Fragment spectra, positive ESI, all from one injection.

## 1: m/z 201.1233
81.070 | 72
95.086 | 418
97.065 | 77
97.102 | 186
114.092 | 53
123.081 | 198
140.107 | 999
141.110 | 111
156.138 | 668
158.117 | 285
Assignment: Tentative composition C9H17N2O3+. This scan alone may not settle the call. Confidence 0.84. tR 106 s.
Peak formulas, by exact mass: 158.117 C8H16NO2+ loss of HNCO | 140.107 C8H14NO+ loss of CH3NO2 | 114.092 C6H12NO+ loss of C3H5NO2 | 97.102 C7H13+ | 97.065 C6H9O+ | 95.086 C7H11+ | 81.070 C6H9+

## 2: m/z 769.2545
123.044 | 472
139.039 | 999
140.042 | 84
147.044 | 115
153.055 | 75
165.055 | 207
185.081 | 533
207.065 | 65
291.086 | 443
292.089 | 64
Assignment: Tentative composition C35H45O19+. Confidence 0.67. tR 107 s.
Peak formulas, by exact mass: 291.086 C15H15O6+ | 207.065 C11H11O4+ | 185.081 C9H13O4+ | 165.055 C9H9O3+ | 153.055 C8H9O3+ | 147.044 C9H7O2+ | 139.039 C7H7O3+ | 123.044 C7H7O2+

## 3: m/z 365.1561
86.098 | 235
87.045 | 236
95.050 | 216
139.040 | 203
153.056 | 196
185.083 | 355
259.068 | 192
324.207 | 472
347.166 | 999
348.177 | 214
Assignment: Formula: undetermined. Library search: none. tR 108 s.

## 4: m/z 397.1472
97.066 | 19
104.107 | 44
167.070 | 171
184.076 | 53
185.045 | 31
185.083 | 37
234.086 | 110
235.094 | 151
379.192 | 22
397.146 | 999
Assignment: Losses from the precursor: C6H10O5 to 235.094. Fragments with one fitting formula: 104.107 C5H14NO+. Often a marker: 104.107 (choline); isomers are possible. Formula: undetermined. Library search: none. tR 109 s.

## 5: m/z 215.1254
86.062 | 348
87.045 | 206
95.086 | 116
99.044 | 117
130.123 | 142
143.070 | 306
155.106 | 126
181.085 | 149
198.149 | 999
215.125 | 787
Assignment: Ion formula C7H15N6O2+; adduct and structure open. May be an in-source fragment. tR 110 s.

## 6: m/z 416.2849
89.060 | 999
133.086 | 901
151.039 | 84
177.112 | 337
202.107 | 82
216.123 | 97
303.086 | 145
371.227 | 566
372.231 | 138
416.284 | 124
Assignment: C18H42NO9+; most likely C18H38O9 as [M+NH4]+. No structure assigned. Class: Organooxygen compounds. Confidence 0.82. tR 110 s.
Peak formulas, by exact mass: 416.284 C18H42NO9+ (precursor) | 371.227 C16H35O9+ loss of C2H7N | 216.123 C10H18NO4+ | 202.107 C9H16NO4+ | 177.112 C8H17O4+ | 151.039 C8H7O3+ | 133.086 C6H13O3+ | 89.060 C4H9O2+
Chance of each structure for C18H38O9 [M+NH4]+: 3,6,9,12,15,18,21,24-octaoxahexacosan-1-ol, CCOCCOCCOCCOCCOCCOCCOCCOCCO 41% | other 59%

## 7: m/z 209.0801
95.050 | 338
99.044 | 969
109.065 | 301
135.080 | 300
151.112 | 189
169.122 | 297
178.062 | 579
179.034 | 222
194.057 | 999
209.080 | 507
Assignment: C11H13O4+; most likely C11H12O4 as [M+H]+. No structure assigned. Confidence 0.82. tR 111 s.
Peak formulas, by exact mass: 209.080 C11H13O4+ (precursor) | 194.057 C10H10O4+• | 179.034 C9H7O4+ loss of C2H6 | 178.062 C10H10O3+• | 109.065 C7H9O+ | 99.044 C5H7O2+ | 95.050 C6H7O+
Chance of each structure for C11H12O4 [M+H]+: 4,6,7-trimethoxy-1-benzofuran, COc1cc(OC)c2ccoc2c1OC 21% | 4,5,7-trimethoxy-2-benzofuran, COc1cc(OC)c2cocc2c1OC 4% | 4,5,6-trimethoxy-1-benzofuran, COc1cc2occc2c(OC)c1OC 4% | other 71%

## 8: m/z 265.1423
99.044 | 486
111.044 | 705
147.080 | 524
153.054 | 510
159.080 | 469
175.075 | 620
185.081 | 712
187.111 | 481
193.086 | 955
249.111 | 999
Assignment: Fragments with one fitting formula: 111.044 C6H7O2+, 99.044 C5H7O2+. Formula: undetermined. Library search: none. tR 111 s.

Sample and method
Listed for the study as a whole: Homo sapiens, environmental samples
Instrument: Orbitrap (Q-Exactive)
Study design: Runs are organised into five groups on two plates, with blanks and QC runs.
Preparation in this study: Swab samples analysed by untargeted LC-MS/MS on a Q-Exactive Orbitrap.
Material: swab
MassIVE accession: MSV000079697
